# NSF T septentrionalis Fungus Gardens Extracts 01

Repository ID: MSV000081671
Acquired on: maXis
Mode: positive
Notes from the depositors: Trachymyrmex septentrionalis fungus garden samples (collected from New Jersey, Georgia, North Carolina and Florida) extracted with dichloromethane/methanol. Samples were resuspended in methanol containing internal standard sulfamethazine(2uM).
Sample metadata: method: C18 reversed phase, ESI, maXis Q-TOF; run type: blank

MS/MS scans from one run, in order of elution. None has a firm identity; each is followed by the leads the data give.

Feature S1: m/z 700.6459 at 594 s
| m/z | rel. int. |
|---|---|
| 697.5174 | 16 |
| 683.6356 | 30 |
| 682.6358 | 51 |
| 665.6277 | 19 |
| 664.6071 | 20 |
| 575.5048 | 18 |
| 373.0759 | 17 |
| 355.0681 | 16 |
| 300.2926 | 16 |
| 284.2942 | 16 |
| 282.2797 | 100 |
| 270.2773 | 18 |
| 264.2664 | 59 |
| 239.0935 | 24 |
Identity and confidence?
Ion formula C42H86NO6+; adduct and structure open.

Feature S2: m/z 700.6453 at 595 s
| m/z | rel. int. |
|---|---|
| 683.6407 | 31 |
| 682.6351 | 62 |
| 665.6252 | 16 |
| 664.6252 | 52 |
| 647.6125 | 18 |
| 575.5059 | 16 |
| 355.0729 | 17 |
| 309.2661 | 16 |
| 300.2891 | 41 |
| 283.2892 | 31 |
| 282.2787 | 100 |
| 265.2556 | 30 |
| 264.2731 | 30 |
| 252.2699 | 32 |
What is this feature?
Precursor loses H2O to 682.6351, 2 H2O to 664.6252. Formula candidates: C42H86NO6+, score 0.86. If right, neutral C42H85NO6, [M+H]+. If C42H86NO6+: main product ions: 682.6351 C42H84NO5+, 664.6252 C42H82NO4+, 300.2891 C18H38NO2+, 282.2787 C18H36NO+.

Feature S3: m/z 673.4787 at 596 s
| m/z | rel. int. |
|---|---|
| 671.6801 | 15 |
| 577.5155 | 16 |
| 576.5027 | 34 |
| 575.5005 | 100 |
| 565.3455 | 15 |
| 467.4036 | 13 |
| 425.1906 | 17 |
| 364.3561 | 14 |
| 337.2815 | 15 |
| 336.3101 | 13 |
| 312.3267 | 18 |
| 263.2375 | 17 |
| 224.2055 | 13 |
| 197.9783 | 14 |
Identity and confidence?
Ion C37H70O8P+, likely [M+H]+ of C37H69O8P; structure open.

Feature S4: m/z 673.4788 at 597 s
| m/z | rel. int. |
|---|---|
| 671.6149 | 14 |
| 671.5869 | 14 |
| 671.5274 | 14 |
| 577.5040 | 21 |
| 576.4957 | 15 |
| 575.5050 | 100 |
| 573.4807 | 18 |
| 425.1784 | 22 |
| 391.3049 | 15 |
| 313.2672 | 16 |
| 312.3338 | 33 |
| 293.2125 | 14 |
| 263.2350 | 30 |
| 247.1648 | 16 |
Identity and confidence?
Ion C37H70O8P+, likely [M+H]+ of C37H69O8P; structure open.

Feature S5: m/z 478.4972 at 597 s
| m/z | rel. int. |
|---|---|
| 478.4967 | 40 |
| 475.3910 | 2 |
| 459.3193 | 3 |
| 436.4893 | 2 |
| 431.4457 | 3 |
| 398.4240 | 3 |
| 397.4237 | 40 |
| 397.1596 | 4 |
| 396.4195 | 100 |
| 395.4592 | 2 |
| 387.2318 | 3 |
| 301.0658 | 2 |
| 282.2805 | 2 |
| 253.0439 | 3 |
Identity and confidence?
Best ion formula, uncertain: C32H64NO+. Class: Fatty Acyls. Estimated probability 0.75.
Assigned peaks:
396.4195 C26H54NO+
478.4967 C32H64NO+ (precursor)
Chance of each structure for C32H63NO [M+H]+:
CCCCCCCCCCCCCCCCCCCCCCCCCC(=O)NC1CCCCC1 (in silico) (10%)
none of these (90%)

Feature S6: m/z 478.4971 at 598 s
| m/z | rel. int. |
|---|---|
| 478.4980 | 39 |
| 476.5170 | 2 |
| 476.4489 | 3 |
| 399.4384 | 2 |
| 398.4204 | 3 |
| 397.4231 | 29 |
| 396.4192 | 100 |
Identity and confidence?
Ion C32H64NO+, likely [M+H]+ of C32H63NO; structure open. Estimated probability 0.70.
Assigned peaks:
396.4192 C26H54NO+
478.4980 C32H64NO+ (precursor)
Chance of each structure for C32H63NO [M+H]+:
CCCCCCCCCCCCCCCCCCCCCCCCCC(=O)NC1CCCCC1 (in silico) (10%)
none of these (90%)

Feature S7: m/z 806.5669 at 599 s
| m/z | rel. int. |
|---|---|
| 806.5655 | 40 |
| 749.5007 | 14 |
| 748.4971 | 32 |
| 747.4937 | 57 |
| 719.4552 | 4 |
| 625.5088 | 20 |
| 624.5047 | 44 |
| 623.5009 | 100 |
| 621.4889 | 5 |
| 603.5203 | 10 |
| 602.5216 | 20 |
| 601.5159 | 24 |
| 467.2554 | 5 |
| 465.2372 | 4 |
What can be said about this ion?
Best ion formula, uncertain: C44H82NNaO8P+. Estimated probability 0.74.
Assigned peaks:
467.2554 C25H40O6P+
621.4889 C41H65O4+
747.4937 C41H73NaO8P+
748.4971 C41H74NaO8P+•
806.5655 C44H82NNaO8P+ (precursor)

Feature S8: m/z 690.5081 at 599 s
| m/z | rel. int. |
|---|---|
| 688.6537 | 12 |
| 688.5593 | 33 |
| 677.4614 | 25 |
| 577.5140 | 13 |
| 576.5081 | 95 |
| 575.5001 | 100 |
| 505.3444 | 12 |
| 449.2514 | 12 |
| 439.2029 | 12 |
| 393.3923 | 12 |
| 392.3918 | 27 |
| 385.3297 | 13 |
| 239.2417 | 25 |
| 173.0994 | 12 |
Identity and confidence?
Best ion formula, uncertain: C37H73NO8P+.

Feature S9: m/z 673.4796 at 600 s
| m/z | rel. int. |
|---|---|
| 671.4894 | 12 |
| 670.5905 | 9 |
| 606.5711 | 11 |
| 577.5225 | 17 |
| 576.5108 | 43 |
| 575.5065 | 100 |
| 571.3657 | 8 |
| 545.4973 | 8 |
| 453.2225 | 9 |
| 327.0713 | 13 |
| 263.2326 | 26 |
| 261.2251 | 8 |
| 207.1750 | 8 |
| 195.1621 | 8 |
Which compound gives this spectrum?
Ion formula C37H70O8P+; adduct and structure open.

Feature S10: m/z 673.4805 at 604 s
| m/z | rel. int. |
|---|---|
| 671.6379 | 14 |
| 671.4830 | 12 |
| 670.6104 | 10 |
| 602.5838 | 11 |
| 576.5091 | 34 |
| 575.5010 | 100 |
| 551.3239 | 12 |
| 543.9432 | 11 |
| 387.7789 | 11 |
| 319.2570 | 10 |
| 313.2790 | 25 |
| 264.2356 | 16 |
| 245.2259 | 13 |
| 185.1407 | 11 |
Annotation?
Ion C37H70O8P+, likely [M+H]+ of C37H69O8P; structure open. Estimated probability 0.83.
Assigned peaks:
245.2259 C18H29+
575.5010 C37H67O4+
576.5091 C37H68O4+•

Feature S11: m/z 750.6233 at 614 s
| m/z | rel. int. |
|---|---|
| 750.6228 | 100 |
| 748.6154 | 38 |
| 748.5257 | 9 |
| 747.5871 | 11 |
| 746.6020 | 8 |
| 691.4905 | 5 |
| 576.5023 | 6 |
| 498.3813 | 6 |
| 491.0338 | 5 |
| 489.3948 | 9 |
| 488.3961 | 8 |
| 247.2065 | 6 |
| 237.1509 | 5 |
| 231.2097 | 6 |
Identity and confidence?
Best ion formula, uncertain: C45H84NO7+.

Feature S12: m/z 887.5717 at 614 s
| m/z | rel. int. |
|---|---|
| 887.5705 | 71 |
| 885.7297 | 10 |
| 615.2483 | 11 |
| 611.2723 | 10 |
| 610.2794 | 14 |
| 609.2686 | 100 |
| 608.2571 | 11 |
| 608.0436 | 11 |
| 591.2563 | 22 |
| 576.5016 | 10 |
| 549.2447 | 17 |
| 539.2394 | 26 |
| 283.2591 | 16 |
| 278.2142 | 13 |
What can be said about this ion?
Best ion formula, uncertain: C55H75N4O6+. A better scan would help confirm this. Estimated probability 0.79.
Assigned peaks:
539.2394 C32H33N3O5+•
576.5016 C39H64N2O+•
609.2686 C35H37N4O6+
610.2794 C35H38N4O6+•
887.5705 C55H75N4O6+ (precursor)
Chance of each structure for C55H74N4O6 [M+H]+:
Bacteriochlorophyll B, CC=C1c2cc3[nH]c4c(c3C)C(=O)C(C(=O)OC)c4c3nc(cc4[nH]c(cc(n2)C1C)c(C(C)=O)c4C)C(C)C3CCC(=O)OCC=C(C)CCCC(C)CCCC(C)CCCC(C)C (13%)
C=Cc1c(C)c2cc3nc(c4c5[nH]c(cc6nc(cc1[nH]2)C(CO)=C6CC)c(C)c5C(O)=C4C(=O)OC)C(CCC(=O)OCC=C(C)CCCC(C)CCCC(C)CCCC(C)C)C3C (3%)
C=Cc1c2[nH]c(c1C)C=C1NC(=C3c4[nH]c(c(C)c4C(=O)C3C(=O)OC)C=c3[nH]c(c(C=O)c3CC)=C2)C(CCC(=O)OCC=C(C)CCCC(C)CCCC(C)CCCC(C)C)C1C (3%)
C=Cc1c(=CO)c2cc3nc(c4c5nc(cc6[nH]c(cc1[nH]2)c(C)c6CC)=C(C)C5=C(O)C4C(=O)OC)C(CCC(=O)OCC=C(C)CCCC(C)CCCC(C)CCCC(C)C)C3C (3%)
none of these (78%)

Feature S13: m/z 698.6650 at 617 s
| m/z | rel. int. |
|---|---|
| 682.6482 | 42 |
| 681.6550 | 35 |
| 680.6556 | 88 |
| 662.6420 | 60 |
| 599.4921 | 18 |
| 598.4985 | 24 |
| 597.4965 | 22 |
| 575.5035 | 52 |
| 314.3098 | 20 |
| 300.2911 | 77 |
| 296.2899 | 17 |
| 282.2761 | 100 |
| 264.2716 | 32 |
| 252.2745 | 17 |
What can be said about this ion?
Ion formula C43H88NO5+; adduct and structure open. Much of the strong signal is not assigned to this ion.

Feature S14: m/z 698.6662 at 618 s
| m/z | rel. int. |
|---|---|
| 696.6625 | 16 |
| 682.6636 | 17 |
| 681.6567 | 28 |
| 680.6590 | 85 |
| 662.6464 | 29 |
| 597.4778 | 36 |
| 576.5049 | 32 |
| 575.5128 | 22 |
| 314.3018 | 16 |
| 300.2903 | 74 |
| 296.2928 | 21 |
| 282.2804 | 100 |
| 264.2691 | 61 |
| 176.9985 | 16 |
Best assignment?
Best ion formula, uncertain: C43H88NO5+.

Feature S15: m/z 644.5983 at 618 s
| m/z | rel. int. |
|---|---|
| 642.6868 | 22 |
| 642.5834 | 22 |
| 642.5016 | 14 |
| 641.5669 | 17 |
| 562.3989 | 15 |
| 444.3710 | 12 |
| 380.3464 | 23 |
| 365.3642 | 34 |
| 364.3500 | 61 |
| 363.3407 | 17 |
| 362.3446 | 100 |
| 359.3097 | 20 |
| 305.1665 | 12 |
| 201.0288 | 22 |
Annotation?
Best ion formula, uncertain: C42H78NO3+. A better scan would help confirm this. Much of the strong signal is not assigned to this ion.

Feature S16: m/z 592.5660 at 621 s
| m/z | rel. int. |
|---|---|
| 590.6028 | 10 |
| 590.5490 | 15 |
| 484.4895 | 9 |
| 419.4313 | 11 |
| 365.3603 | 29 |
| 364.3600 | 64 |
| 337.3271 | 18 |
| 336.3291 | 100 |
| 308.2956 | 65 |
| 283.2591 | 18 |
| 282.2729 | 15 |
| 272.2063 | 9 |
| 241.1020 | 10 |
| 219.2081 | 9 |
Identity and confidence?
Best ion formula, uncertain: C38H74NO3+.

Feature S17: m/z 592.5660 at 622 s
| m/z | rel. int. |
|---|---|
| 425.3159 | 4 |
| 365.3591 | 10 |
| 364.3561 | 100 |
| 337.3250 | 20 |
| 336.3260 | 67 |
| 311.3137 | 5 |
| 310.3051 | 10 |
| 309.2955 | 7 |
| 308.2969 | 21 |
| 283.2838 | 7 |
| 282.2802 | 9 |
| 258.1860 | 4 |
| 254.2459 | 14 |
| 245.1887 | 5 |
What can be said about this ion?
Best ion formula, uncertain: C38H74NO3+. A better scan would help confirm this. Estimated probability 0.78.
Assigned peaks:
245.1887 C17H25O+
282.2802 C18H36NO+
336.3260 C22H42NO+
364.3561 C24H46NO+

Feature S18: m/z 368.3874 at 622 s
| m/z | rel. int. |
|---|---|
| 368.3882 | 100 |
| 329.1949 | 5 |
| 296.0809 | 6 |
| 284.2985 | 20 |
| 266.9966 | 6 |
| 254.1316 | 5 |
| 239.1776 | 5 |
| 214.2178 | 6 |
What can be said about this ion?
Best ion formula, uncertain: C24H50NO+. A better scan would help confirm this.

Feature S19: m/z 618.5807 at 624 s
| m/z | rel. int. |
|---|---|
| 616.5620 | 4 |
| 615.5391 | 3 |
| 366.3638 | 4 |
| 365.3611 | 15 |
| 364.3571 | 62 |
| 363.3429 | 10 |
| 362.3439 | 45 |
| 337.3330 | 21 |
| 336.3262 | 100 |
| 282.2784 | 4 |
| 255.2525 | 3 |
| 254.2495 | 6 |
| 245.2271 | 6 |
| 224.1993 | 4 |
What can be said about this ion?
Best ion formula, uncertain: C40H76NO3+. Estimated probability 0.81.
Assigned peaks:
245.2271 C18H29+
282.2784 C18H36NO+
336.3262 C22H42NO+
364.3571 C24H46NO+

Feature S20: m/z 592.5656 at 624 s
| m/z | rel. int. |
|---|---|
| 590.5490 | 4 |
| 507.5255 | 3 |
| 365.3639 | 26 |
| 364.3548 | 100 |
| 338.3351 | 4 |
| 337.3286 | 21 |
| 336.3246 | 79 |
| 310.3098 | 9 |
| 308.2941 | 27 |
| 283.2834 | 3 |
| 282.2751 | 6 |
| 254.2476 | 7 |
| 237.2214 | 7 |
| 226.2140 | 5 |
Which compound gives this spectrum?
Ion C38H74NO3+, likely [M+H]+ of C38H73NO3; structure open. Estimated probability 0.72.
Assigned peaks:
237.2214 C16H29O+
254.2476 C16H32NO+
308.2941 C20H38NO+
310.3098 C20H40NO+
336.3246 C22H42NO+

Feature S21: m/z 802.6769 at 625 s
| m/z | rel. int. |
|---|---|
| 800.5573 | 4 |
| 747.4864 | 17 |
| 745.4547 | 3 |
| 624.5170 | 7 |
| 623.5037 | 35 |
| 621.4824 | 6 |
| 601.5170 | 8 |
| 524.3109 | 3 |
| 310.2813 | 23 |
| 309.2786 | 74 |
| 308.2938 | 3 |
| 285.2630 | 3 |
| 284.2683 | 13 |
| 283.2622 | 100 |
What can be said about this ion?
Best ion formula, uncertain: C46H92NO9+. Estimated probability 0.71.
Assigned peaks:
283.2622 C18H35O2+
309.2786 C20H37O2+
Chance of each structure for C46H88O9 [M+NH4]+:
CCCCCCCCC=CCCCCCCCC(=O)OCCOCCOCCOCCOCCOCCOC(=O)CCCCCCCCCCCCCCC (in silico) (19%)
none of these (81%)

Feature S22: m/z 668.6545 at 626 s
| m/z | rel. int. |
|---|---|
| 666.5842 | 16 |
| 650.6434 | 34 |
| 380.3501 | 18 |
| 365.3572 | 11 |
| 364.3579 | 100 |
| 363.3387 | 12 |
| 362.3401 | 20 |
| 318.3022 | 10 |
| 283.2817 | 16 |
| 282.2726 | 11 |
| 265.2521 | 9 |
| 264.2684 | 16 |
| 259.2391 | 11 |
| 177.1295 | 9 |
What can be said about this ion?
A weak lead: Cer 42:0;O3, C42H85NO4, [M+H]+. Estimated probability 0.57.
Assigned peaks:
264.2684 C18H34N+
265.2521 C18H33O+
362.3401 C24H44NO+
364.3579 C24H46NO+
650.6434 C42H84NO3+

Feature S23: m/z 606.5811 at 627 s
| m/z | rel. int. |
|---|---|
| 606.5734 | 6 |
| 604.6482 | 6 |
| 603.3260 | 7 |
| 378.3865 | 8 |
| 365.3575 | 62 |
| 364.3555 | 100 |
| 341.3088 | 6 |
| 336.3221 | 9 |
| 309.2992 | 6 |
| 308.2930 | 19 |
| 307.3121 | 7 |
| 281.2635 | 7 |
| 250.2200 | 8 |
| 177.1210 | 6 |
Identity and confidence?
Best ion formula, uncertain: C39H76NO3+. Estimated probability 0.78.
Assigned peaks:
308.2930 C20H38NO+
364.3555 C24H46NO+

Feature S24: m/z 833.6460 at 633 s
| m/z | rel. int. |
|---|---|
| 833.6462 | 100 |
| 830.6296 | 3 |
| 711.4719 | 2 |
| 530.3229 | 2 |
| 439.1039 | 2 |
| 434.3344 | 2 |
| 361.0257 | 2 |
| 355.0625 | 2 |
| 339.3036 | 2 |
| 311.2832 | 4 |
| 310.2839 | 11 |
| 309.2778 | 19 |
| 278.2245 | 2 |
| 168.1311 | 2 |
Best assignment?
Ion formula C48H90NaO9+; adduct and structure open. This ion alone may not settle the call.

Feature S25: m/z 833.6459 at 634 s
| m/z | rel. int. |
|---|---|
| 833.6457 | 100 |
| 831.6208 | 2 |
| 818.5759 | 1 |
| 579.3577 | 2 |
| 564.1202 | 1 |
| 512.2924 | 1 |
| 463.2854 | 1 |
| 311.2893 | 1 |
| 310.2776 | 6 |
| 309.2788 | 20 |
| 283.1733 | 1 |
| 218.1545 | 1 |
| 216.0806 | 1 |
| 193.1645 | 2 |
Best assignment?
[M+Na]+ of C48H90O9; a weak lead is CCCCCCCCC=CCCCCCCCC(=O)OCCOCCOCCOCCOCCOCCOC(=O)CCCCCCCC=CCCCCCCCC or something close to it. This ion alone may not settle the call. Estimated probability 0.58.
Assigned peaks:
309.2788 C20H37O2+
463.2854 C21H44NaO9+
833.6457 C48H90NaO9+ (precursor)

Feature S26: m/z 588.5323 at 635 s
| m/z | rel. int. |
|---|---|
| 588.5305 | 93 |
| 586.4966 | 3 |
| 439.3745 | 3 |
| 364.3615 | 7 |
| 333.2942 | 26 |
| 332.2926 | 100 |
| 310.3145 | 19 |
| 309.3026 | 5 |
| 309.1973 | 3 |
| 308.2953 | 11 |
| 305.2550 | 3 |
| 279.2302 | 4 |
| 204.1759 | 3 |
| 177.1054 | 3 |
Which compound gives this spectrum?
Best ion formula, uncertain: C36H71NNaO3+. Estimated probability 0.61.
Assigned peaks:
308.2953 C20H38NO+
332.2926 C20H39NNaO+
588.5305 C36H71NNaO3+ (precursor)

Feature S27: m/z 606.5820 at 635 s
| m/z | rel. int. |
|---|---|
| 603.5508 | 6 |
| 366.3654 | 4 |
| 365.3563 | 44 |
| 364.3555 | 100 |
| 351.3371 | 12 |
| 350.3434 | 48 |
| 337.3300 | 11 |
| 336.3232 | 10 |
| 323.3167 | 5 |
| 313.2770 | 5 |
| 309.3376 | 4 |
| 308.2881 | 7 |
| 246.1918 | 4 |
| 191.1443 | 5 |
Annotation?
Best ion formula, uncertain: C39H76NO3+. A better scan would help confirm this.

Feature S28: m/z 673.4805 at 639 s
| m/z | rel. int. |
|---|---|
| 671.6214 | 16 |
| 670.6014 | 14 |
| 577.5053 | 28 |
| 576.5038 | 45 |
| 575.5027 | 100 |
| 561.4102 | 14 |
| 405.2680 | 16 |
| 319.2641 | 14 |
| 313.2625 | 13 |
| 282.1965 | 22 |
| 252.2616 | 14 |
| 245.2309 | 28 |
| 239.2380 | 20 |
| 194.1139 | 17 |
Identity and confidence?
Ion C37H70O8P+, likely [M+H]+ of C37H69O8P; structure open.

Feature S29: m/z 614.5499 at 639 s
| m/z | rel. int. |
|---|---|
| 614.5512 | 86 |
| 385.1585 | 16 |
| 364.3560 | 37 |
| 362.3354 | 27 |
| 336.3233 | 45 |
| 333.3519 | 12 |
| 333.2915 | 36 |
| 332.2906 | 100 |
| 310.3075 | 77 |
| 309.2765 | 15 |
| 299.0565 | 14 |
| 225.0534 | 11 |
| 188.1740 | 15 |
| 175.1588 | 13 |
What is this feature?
Best ion formula, uncertain: C40H72NO3+. A better scan would help confirm this.
